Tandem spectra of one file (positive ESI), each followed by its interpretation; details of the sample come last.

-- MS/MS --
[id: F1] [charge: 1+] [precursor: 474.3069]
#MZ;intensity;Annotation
182.002;7;
191.180;13;C14H23+
306.125;5;C16H21NO3P+ (C12H24 lost)
362.189;13;C20H29NO3P+ (C8H16 lost)
363.190;9;
416.961;4;
418.249;58;C24H37NO3P+ (C4H8 lost)
419.248;22;
421.258;7;
474.311;100;C28H45NO3P+ precursor
Call: Best ion formula, uncertain: C28H45NO3P+. RT = 3.0 min.
Structure candidates for C28H44NO3P [M+H]+, most likely first: CC(C)(C)c1ccc(OP(N)(=O)Oc2ccc(C(C)(C)C)cc2C(C)(C)C)c(C(C)(C)C)c1 (in silico), p=13%; something else, p=87%

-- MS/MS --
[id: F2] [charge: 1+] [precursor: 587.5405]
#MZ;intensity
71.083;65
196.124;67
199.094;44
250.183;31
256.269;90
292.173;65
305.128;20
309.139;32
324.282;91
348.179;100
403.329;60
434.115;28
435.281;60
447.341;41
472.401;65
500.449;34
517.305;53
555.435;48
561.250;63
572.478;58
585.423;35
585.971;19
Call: Best ion formula, uncertain: C36H72N2NaO2+. Another ion of the same compound would help confirm this. RT = 3.0 min

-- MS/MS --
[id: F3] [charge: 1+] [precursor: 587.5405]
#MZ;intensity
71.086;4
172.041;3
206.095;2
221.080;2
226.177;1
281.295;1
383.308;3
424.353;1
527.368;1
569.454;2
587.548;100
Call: The ion is C36H72N2NaO2+. Another ion of the same compound would help confirm this. RT = 3.1 min

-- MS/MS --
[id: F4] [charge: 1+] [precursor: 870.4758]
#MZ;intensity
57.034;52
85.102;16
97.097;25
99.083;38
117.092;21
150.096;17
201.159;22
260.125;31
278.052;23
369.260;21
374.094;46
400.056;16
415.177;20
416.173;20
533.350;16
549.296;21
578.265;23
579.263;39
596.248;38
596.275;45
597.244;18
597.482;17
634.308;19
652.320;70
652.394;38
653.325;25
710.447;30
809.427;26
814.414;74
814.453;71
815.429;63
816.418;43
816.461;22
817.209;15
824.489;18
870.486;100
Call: Precursor loses C4H8 to 814.414. By mass alone: 117.092 C6H13O2+, 85.102 C6H13+, 57.034 C3H5O+. No confident formula. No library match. RT = 3.1 min

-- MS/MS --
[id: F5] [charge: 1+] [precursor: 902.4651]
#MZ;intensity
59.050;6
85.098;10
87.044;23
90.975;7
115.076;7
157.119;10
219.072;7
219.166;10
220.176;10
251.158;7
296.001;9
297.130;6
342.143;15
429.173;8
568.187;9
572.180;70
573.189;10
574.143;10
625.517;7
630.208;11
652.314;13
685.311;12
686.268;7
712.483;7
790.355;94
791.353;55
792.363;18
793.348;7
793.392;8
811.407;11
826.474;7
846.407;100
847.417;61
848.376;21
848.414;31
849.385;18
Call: Precursor loses C4H8 to 846.407, C3H9NO2 to 811.407. By mass alone: 115.076 C6H11O2+, 87.044 C4H7O2+, 59.050 C3H7O+. No confident formula. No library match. RT = 3.1 min

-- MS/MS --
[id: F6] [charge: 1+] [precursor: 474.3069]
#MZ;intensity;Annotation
55.052;5;
57.032;20;
57.071;47;C4H9+
69.068;5;C5H9+
83.089;11;
88.074;27;
98.000;12;
131.044;5;
147.113;10;
162.051;15;
233.041;4;
240.232;9;
250.061;100;C12H13NO3P+
251.060;8;
306.124;39;C16H21NO3P+ (C12H24 lost)
306.892;4;
307.127;18;
362.186;52;C20H29NO3P+ (C8H16 lost)
363.204;7;C21H32O3P+ (C7H13N lost)
Call: Likely formula C28H44NO3P ([M+H]+, ion C28H45NO3P+). Class: Benzene and substituted derivatives. RT = 3.0 min.
Structure candidates for C28H44NO3P [M+H]+, most likely first: CC(C)(C)c1ccc(OP(N)(=O)Oc2ccc(C(C)(C)C)cc2C(C)(C)C)c(C(C)(C)C)c1 (in silico), p=18%; something else, p=82%

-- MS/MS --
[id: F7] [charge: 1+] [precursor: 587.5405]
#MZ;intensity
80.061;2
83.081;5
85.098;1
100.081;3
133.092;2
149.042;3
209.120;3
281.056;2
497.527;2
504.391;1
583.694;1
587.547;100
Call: Best ion formula, uncertain: C36H72N2NaO2+. Another ion of the same compound would help confirm this. RT = 3.1 min

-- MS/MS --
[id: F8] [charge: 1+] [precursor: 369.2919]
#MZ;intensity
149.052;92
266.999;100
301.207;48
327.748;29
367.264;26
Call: Reads as siloxane background ion. A better scan would help confirm this. RT = 2.9 min

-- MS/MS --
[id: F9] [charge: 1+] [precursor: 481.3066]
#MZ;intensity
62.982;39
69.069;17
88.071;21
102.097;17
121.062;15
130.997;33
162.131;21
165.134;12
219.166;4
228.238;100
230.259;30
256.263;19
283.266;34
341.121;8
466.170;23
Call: Best ion formula, uncertain: C25H46NaO7+. A better scan would help confirm this. Much of the strong signal is not assigned to this ion. RT = 2.9 min

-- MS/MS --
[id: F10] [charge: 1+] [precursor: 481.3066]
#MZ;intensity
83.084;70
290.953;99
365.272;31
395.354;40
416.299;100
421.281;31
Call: Best ion formula, uncertain: C25H46NaO7+. A better scan would help confirm this. RT = 2.9 min

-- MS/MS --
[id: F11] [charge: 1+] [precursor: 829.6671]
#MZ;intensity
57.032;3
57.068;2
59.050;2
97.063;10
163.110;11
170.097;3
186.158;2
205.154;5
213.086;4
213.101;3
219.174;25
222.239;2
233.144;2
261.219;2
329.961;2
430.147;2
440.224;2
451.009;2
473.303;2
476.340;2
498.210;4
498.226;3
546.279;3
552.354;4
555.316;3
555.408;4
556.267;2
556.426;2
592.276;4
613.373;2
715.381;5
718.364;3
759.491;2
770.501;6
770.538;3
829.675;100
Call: By mass alone: 59.050 C3H7O+, 57.068 C4H9+, 57.032 C3H5O+. No confident formula. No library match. RT = 3.1 min

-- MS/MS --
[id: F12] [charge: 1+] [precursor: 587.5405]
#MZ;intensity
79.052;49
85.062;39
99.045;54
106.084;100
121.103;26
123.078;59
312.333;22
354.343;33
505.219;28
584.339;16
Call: The ion is C36H72N2NaO2+. Another ion of the same compound would help confirm this. RT = 3.1 min

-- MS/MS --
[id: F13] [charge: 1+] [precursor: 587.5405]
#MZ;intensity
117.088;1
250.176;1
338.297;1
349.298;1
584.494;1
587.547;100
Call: The ion is C36H72N2NaO2+. Another ion of the same compound would help confirm this. RT = 3.1 min

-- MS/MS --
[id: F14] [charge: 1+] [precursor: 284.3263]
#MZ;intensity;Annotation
55.054;5;C4H7+
57.069;51;C4H9+
58.064;11;C3H8N+
60.043;5;
60.081;100;C3H10N+
61.084;7;
71.047;4;
71.087;5;
88.073;4;
192.060;3;
197.089;3;
284.322;4;
Call: Likely cetrimonium, CCCCCCCCCCCCCCCC[N+](C)(C)C or a close isomer (C19H42N, [M]+). RT = 2.9 min.
Structure candidates for C19H42N [M]+, most likely first: cetrimonium, CCCCCCCCCCCCCCCC[N+](C)(C)C, p=77%; something else, p=23%

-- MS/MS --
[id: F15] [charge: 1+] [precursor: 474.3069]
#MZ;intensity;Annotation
125.131;9;C9H17+
228.100;3;
306.124;13;C16H21NO3P+ (C12H24 lost)
307.122;15;
321.238;6;
362.186;100;C20H29NO3P+ (C8H16 lost)
362.384;7;
363.187;27;
364.199;10;C20H31NO3P+ (C8H14 lost)
415.261;4;
418.246;40;C24H37NO3P+ (C4H8 lost)
419.250;26;
Call: Best ion formula, uncertain: C28H45NO3P+. RT = 3.0 min.
Structure candidates for C28H44NO3P [M+H]+, most likely first: CC(C)(C)c1ccc(OP(N)(=O)Oc2ccc(C(C)(C)C)cc2C(C)(C)C)c(C(C)(C)C)c1 (in silico), p=13%; something else, p=87%

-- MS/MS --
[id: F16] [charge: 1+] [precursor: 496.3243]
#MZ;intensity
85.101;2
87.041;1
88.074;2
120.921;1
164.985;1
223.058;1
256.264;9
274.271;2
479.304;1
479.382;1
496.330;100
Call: By mass alone: 88.074 C4H10NO+, 85.101 C6H13+. No confident formula. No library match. RT = 2.9 min

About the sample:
Species: Antarctic bacteria
MS platform: Agilent QTOF
Study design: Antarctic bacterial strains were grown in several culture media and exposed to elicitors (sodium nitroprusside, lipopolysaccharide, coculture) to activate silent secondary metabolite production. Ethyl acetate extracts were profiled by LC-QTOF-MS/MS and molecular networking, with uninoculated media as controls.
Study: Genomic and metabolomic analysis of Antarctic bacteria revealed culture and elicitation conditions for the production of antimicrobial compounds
Tags: Metabolome, Antarctic, Bacteria
